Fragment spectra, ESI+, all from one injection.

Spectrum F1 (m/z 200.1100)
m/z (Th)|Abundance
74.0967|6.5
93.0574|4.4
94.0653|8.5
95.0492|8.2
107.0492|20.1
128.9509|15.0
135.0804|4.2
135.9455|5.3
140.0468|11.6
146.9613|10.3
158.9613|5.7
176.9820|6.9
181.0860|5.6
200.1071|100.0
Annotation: Fragments with one fitting formula: 95.0492 C6H7O+, 94.0653 C6H8N+, 74.0967 C4H12N+. Observed at 1.1 min.

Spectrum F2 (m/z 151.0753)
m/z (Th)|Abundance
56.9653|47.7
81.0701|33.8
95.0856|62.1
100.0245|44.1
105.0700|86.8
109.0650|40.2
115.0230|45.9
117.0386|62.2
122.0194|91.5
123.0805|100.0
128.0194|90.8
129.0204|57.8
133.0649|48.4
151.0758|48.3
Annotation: Likely formula C9H10O2 ([M+H]+, ion C9H11O2+). Observed at 1.1 min.

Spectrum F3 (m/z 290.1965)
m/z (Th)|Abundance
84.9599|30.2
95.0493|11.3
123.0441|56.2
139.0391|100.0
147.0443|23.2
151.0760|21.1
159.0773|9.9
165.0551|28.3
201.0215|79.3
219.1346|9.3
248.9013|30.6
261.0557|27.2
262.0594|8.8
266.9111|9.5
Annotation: Unknown. Observed at 1.0 min.

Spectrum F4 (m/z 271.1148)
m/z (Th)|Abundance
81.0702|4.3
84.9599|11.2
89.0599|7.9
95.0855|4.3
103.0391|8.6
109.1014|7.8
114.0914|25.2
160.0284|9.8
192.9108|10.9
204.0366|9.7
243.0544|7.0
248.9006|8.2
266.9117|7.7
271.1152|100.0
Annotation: Ion formula probably C11H20NaO6+. Observed at 1.1 min.

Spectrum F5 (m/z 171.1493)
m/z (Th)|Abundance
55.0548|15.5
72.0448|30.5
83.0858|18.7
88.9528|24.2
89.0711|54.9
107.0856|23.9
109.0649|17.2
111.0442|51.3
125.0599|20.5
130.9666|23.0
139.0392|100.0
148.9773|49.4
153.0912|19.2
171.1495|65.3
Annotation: Ion formula probably C9H19N2O+. Some main peaks are unassigned, so the spectrum may be mixed. Observed at 1.1 min.

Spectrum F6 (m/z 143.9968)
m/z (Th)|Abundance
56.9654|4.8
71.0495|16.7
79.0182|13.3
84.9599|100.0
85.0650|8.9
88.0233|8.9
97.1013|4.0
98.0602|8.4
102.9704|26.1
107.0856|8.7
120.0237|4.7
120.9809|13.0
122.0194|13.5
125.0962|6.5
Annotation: Reads as calcium adduct ion (CaC3H6NO3+). Observed at 1.1 min.

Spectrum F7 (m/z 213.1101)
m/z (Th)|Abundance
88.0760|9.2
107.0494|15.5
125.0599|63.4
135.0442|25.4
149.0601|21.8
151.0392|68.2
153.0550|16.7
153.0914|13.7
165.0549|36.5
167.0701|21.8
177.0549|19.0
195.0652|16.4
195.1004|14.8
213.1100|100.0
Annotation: Ion formula probably C9H18NaO4+. The call may need more than this one scan. Some main peaks are unassigned, so the spectrum may be mixed. Observed at 1.1 min.

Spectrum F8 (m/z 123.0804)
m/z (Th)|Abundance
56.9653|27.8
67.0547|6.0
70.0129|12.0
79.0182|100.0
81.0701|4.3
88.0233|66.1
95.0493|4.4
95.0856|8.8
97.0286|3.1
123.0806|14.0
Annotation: Likely formula C8H10O ([M+H]+, ion C8H11O+). Observed at 1.1 min.

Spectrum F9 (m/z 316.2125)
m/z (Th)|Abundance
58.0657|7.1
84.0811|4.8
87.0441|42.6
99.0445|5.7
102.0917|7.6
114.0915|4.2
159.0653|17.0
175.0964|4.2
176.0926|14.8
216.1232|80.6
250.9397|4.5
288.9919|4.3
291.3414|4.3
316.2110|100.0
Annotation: [M+H]+ of C16H29NO5; best candidate, uncertain: COC(=O)CCC(=O)OCCN1C(C)(C)CC(O)CC1(C)C. Observed at 1.1 min.
Peak assignments: m/z 58.0657 C3H8N+; m/z 84.0811 C5H10N+; m/z 87.0441 C4H7O2+; m/z 99.0445 C5H7O2+; m/z 102.0917 C5H12NO+; m/z 114.0915 C6H12NO+; m/z 159.0653 C7H11O4+; m/z 175.0964 C8H15O4+; m/z 176.0926 C7H14NO4+; m/z 216.1232 C10H18NO4+; m/z 316.2110 precursor
Candidates for C16H29NO5 [M+H]+, with the chance of each: 59% COC(=O)CCC(=O)OCCN1C(C)(C)CC(O)CC1(C)C; 6% C=C(CC(=O)OC)OOCCN1C(C)(C)CC(O)CC1(C)C; 3% COC(=O)CCC(=O)OCCN1C(C)(C)CCC(O)C1(C)C; 32% none of these

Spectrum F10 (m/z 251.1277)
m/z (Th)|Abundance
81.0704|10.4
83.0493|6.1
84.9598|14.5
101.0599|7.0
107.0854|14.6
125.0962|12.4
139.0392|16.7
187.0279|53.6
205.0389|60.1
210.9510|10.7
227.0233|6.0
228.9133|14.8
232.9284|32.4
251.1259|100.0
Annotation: Fragments with one fitting formula: 139.0392 C7H7O3+, 107.0854 C8H11+, 101.0599 C5H9O2+, 83.0493 C5H7O+, 81.0704 C6H9+. Observed at 1.0 min.

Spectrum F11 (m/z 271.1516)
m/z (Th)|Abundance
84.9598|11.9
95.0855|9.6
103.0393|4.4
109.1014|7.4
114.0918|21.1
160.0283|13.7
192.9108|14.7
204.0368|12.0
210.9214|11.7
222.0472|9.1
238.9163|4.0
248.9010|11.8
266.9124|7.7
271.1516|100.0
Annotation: Ion formula probably C12H24NaO5+. This scan alone may not settle the call. Observed at 1.1 min.

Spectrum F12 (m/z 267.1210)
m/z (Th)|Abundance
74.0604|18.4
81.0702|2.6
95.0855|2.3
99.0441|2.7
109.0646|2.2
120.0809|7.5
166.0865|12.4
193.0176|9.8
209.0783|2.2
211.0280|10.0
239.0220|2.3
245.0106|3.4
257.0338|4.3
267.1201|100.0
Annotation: Fragments with one fitting formula: 120.0809 C8H10N+, 95.0855 C7H11+, 81.0702 C6H9+, 74.0604 C3H8NO+. Often a marker: 120.0809 (phenylalanine immonium); isomers are possible. Observed at 1.2 min.

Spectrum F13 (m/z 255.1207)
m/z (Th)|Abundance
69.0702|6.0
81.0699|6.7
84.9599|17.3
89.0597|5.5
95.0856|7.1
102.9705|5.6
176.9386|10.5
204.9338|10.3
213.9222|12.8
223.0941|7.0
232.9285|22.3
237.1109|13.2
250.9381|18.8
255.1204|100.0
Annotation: Ion formula probably C11H20NaO5+. Observed at 1.1 min.

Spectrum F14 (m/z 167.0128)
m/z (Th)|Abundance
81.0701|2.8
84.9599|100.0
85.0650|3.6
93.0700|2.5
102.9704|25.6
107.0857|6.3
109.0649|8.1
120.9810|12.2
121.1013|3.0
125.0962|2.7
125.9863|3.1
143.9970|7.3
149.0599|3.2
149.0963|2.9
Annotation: Likely inorganic or metal-containing ion. Observed at 1.2 min.

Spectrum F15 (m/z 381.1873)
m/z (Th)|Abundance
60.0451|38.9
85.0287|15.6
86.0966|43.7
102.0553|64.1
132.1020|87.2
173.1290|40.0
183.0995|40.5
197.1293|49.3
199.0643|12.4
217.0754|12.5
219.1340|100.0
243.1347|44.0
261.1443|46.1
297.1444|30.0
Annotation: Likely formula C15H28N2O9 ([M+H]+, ion C15H29N2O9+). Observed at 1.0 min.
Peak assignments: m/z 60.0451 C2H6NO+; m/z 85.0287 C4H5O2+; m/z 86.0966 C5H12N+; m/z 102.0553 C4H8NO2+; m/z 132.1020 C6H14NO2+; m/z 173.1290 C8H17N2O2+; m/z 197.1293 C10H17N2O2+; m/z 219.1340 C9H19N2O4+; m/z 243.1347 C11H19N2O4+; m/z 261.1443 C11H21N2O5+; m/z 297.1444 C14H21N2O5+ (loss of CH8O4)

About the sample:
Source: Homo sapiens
Instrument: Q Exactive
This injection: method: C18 positive ESI, Q Exactive; extract: ethanol-water (9:1); clinical group: healthy; material: vagina
Title: Amerindians UrbanizationGradient
Tags: feces, urine, skin, urban
